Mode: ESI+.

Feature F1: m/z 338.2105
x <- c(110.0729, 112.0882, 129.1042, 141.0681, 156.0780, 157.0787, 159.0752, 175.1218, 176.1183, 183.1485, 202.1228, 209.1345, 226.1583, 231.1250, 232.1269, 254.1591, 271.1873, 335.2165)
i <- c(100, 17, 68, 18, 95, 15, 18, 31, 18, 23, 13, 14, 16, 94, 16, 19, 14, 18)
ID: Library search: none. Formula: undetermined. tR 51 s.

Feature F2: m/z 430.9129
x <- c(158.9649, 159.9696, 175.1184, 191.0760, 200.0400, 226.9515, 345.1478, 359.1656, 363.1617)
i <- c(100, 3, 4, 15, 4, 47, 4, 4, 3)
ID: Probably not a sample metabolite as such: salt cluster ion, C6O6F9Na4+. tR 56 s.

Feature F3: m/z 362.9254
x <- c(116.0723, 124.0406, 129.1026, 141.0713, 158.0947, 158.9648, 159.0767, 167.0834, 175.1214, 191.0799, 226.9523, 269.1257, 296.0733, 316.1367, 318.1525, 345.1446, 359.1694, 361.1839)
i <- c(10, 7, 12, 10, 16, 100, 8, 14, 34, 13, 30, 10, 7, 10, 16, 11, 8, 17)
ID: Probably not a sample metabolite as such: salt cluster ion, C5HO6F6Na4+. This scan alone may not settle the call. tR 57 s.

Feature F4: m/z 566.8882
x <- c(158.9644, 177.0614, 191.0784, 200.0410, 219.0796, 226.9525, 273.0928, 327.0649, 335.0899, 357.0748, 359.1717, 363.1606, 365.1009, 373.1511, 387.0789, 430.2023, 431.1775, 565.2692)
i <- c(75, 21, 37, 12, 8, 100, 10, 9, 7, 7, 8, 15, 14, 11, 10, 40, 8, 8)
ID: Likely inorganic or metal-containing ion. This scan alone may not settle the call. tR 57 s.

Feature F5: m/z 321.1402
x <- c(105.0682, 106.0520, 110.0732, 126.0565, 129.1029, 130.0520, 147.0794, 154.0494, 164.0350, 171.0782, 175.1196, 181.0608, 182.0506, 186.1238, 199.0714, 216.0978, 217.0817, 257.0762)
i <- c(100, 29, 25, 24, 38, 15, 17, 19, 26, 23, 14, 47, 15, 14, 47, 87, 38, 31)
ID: Ion C11H21N4O7+, likely [M+H]+ of C11H20N4O7; structure open. tR 59 s.
Possible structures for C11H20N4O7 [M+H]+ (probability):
- Ser-Gln-Ser, NC(=O)CCC(NC(=O)C(N)CO)C(=O)NC(CO)C(=O)O 35%
- something else 65%
Peak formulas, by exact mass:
- m/z 106.0520 C6H6N2+•
- m/z 130.0520 C8H6N2+•
- m/z 154.0494 C7H8NO3+
- m/z 171.0782 C10H9N3+•
- m/z 181.0608 C8H9N2O3+
- m/z 186.1238 C8H16N3O2+
- m/z 199.0714 C8H11N2O4+
- m/z 216.0978 C8H14N3O4+
- m/z 217.0817 C8H13N2O5+
- m/z 257.0762 C10H13N2O6+ (loss of CH8N2O)

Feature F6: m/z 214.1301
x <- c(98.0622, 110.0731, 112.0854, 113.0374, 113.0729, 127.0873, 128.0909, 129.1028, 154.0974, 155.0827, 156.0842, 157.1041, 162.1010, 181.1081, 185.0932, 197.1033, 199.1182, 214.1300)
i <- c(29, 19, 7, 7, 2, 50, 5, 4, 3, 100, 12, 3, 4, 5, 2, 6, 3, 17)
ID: Ion formula probably C8H16N5O2+. The call may need more than this one scan. tR 60 s.

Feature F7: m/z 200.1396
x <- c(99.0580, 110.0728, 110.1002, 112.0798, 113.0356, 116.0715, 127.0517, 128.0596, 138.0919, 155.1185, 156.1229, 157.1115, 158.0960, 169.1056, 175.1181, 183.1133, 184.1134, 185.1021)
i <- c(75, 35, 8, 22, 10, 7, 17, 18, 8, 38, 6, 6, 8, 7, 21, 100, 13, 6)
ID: Ion formula probably C9H18N3O2+. The call may need more than this one scan. tR 60 s.

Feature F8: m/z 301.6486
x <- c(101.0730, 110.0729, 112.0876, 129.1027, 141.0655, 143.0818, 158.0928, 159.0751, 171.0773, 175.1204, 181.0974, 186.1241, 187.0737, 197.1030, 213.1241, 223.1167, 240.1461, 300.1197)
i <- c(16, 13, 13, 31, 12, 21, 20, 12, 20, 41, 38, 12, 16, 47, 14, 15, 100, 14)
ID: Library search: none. Formula: undetermined. tR 61 s.

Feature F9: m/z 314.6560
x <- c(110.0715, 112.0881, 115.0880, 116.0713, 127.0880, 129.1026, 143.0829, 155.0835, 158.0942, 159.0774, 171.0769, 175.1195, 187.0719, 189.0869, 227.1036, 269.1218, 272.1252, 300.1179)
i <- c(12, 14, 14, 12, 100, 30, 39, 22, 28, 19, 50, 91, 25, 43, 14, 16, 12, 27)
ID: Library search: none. Formula: undetermined. tR 62 s.

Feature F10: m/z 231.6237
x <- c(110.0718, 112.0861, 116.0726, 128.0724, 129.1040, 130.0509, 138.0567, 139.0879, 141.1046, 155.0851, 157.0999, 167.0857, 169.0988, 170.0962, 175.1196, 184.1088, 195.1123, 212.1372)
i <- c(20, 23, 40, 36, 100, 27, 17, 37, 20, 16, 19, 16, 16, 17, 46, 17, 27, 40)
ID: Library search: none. Formula: undetermined. tR 62 s.

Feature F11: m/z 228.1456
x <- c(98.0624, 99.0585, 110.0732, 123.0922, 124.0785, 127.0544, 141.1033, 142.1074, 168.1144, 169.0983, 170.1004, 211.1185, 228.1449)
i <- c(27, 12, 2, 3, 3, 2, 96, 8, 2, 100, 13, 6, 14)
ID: Ion formula probably C9H18N5O2+. The call may need more than this one scan. tR 63 s.

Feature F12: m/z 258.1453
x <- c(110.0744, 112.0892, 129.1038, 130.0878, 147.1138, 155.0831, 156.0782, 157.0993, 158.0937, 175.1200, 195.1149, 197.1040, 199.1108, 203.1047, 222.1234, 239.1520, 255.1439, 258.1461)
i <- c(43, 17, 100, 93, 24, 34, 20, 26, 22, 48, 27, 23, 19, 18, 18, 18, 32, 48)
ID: Ion formula probably C11H20N3O4+. This scan alone may not settle the call. Some main peaks are unassigned, so the spectrum may be mixed. tR 63 s.

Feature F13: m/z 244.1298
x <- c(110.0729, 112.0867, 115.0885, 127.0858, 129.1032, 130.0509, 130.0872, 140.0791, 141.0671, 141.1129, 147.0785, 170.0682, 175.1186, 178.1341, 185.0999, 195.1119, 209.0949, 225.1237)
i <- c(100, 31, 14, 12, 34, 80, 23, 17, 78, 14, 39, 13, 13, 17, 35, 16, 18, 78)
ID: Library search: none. Formula: undetermined. Mass differences fit C5H7NO3 to 115.0885, C5H8O4 to 112.0867. tR 64 s.

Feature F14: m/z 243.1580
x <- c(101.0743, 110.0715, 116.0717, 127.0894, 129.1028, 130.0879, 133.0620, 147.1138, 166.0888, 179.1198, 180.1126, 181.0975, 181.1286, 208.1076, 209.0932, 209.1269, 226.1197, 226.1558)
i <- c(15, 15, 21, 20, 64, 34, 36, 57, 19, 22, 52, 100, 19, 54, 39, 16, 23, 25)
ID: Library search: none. Formula: undetermined. tR 71 s.

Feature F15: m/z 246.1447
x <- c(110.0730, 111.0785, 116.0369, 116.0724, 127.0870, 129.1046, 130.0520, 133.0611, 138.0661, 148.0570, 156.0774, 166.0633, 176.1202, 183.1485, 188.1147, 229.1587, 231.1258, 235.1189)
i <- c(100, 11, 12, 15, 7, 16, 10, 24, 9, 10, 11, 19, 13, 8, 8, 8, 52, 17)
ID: Ion C10H20N3O4+, likely [M+H]+ of C10H19N3O4; structure open. tR 71 s.
Peak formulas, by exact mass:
- m/z 116.0369 C7H4N2+•
- m/z 127.0870 C6H11N2O+
- m/z 130.0520 C8H6N2+•
- m/z 133.0611 C4H9N2O3+

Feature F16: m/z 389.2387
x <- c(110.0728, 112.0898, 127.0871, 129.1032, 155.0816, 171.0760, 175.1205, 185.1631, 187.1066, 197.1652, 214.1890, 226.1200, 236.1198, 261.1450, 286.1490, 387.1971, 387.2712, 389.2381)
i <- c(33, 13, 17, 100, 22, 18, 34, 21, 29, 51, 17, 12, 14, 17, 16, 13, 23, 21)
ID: Ion C17H33N4O6+, likely [M+H]+ of C17H32N4O6; structure open. tR 73 s.
Peak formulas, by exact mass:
- m/z 127.0871 C6H11N2O+
- m/z 155.0816 C7H11N2O2+
- m/z 171.0760 C7H11N2O3+
- m/z 185.1631 C10H21N2O+
- m/z 187.1066 C8H15N2O3+
- m/z 197.1652 C11H21N2O+
- m/z 226.1200 C12H18O4+•
- m/z 261.1450 C11H21N2O5+
- m/z 389.2381 precursor

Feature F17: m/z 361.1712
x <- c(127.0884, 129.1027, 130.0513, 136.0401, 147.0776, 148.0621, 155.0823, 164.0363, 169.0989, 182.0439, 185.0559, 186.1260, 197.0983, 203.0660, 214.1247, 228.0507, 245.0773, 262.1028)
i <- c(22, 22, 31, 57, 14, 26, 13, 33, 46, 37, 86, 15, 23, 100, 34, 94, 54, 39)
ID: Tentatively Val-Asn-Glu, CC(C)C(N)C(=O)NC(CC(N)=O)C(=O)NC(CCC(=O)O)C(=O)O or a related isomer (C14H24N4O7, [M+H]+). tR 74 s.
Possible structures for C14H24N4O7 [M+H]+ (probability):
- Val-Asn-Glu, CC(C)C(N)C(=O)NC(CC(N)=O)C(=O)NC(CCC(=O)O)C(=O)O 50%
- Val-Asp-Gln, CC(C)C(N)C(=O)NC(CC(=O)O)C(=O)NC(CCC(N)=O)C(=O)O 6%
- something else 44%
Peak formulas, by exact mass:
- m/z 129.1027 C6H13N2O+
- m/z 130.0513 C8H6N2+•
- m/z 147.0776 C8H9N3+•
- m/z 148.0621 C8H8N2O+•
- m/z 182.0439 C8H8NO4+
- m/z 185.0559 C7H9N2O4+
- m/z 186.1260 C13H16N+
- m/z 203.0660 C7H11N2O5+
- m/z 228.0507 C9H10NO6+
- m/z 245.0773 C9H13N2O6+
- m/z 262.1028 C9H16N3O6+ (loss of C5H9NO)

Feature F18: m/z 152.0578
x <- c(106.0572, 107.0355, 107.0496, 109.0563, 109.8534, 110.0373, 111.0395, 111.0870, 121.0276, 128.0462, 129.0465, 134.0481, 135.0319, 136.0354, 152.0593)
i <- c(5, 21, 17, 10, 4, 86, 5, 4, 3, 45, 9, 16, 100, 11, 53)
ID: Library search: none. Formula: undetermined. Mass differences fit NH3 to 135.0319, H2O to 134.0481, CH3NO to 107.0355. Fragments with one fitting formula: 107.0496 C7H7O+. tR 74 s.

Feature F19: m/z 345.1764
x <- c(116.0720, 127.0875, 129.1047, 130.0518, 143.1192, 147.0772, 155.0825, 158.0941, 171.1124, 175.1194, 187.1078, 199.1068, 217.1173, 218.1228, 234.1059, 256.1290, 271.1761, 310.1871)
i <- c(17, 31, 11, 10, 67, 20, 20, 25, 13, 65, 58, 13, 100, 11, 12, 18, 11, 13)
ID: Ion C14H25N4O6+, likely [M+H]+ of C14H24N4O6; structure open. This scan alone may not settle the call. tR 75 s.
Peak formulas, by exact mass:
- m/z 171.1124 C8H15N2O2+
- m/z 187.1078 C8H15N2O3+
- m/z 199.1068 C9H15N2O3+
- m/z 217.1173 C9H17N2O4+
- m/z 256.1290 C11H18N3O4+ (loss of C3H7NO2)
- m/z 271.1761 C12H23N4O3+ (loss of C2H2O3)

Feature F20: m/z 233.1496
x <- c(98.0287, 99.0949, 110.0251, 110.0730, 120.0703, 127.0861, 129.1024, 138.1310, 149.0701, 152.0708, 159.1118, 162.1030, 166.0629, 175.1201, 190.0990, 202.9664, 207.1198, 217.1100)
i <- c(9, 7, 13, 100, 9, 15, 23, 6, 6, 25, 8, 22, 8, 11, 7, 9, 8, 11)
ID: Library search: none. Ranked ion formulas (unconfirmed): C10H21N2O4+ (score 0.21, explains 45%). Fragments with one fitting formula: 129.1024 C6H13N2O+. tR 76 s.

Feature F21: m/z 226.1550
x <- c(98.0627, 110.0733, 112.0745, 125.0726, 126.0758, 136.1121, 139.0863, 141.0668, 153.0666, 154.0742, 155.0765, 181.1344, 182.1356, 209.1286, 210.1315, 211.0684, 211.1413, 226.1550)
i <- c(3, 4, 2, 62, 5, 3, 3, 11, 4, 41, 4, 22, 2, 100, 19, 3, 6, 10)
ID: Ion formula probably C11H20N3O2+. The call may need more than this one scan. tR 78 s.

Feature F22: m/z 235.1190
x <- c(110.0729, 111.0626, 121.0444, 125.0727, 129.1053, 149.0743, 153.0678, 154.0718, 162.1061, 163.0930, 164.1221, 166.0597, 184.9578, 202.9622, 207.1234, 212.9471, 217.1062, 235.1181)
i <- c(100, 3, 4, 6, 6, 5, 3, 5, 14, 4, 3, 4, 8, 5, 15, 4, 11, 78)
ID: Ion C11H15N4O2+, likely [M+H]+ of C11H14N4O2; structure open. This scan alone may not settle the call. tR 80 s.
Possible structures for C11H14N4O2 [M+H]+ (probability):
- Cyclo(his-pro), O=C1C(Cc2cnc[nH]2)N=C(O)C2CCCN12 31%
- something else 69%
Peak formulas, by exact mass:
- m/z 166.0597 C7H8N3O2+ (loss of C4H7N)
- m/z 207.1234 C10H15N4O+ (loss of CO)
- m/z 235.1181 precursor

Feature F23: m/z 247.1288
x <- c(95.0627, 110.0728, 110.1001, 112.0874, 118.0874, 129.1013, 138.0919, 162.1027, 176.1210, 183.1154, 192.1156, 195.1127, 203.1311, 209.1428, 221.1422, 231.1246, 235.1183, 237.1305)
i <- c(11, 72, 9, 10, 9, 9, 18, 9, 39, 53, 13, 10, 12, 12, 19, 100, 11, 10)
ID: Ion formula probably C10H19N2O5+. This scan alone may not settle the call. Some main peaks are unassigned, so the spectrum may be mixed. tR 84 s.

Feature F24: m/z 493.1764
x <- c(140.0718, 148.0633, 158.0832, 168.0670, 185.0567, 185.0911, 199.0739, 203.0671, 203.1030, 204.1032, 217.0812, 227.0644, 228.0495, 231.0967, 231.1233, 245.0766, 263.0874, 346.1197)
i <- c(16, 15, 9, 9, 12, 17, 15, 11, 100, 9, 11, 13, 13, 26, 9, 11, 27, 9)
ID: Ion C18H29N4O12+, likely [M+H]+ of C18H28N4O12; structure open. tR 84 s.
Possible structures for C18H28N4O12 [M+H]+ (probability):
- CC(O)C(N)C(=O)NC(CCC(=O)O)C(=O)NC(CC(=O)O)C(=O)NC(CCC(=O)O)C(=O)O (in silico) 12%
- something else 88%
Peak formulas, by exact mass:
- m/z 148.0633 C8H8N2O+•
- m/z 185.0567 C10H7N3O+•
- m/z 185.0911 C8H13N2O3+
- m/z 199.0739 C13H11O2+
- m/z 203.0671 C10H9N3O2+•
- m/z 203.1030 C8H15N2O4+
- m/z 217.0812 C8H13N2O5+
- m/z 227.0644 C9H11N2O5+
- m/z 228.0495 C9H10NO6+
- m/z 231.0967 C9H15N2O5+
- m/z 245.0766 C9H13N2O6+
- m/z 263.0874 C9H15N2O7+

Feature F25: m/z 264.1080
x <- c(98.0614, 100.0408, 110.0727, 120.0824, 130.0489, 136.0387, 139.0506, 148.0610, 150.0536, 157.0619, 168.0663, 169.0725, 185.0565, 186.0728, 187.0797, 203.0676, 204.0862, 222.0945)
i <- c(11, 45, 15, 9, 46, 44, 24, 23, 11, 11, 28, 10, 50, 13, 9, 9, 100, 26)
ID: Ion C10H18NO7+, likely [M+H]+ of C10H17NO7; structure open. This scan alone may not settle the call. tR 85 s.
Peak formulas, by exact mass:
- m/z 130.0489 C5H8NO3+
- m/z 136.0387 C7H6NO2+
- m/z 148.0610 C5H10NO4+
- m/z 150.0536 C8H8NO2+
- m/z 204.0862 C8H14NO5+ (loss of C2H4O2)

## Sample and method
Source: Staphylococcus aureus
MS platform: maXis
Run details: strain: JE2; treatment: monoculture; material: culture supernatant XAD16 extract; setting: anaerobic culture; medium: BHI liquid medium; method: C18 reversed phase, ESI positive, maXis Q-TOF
Study: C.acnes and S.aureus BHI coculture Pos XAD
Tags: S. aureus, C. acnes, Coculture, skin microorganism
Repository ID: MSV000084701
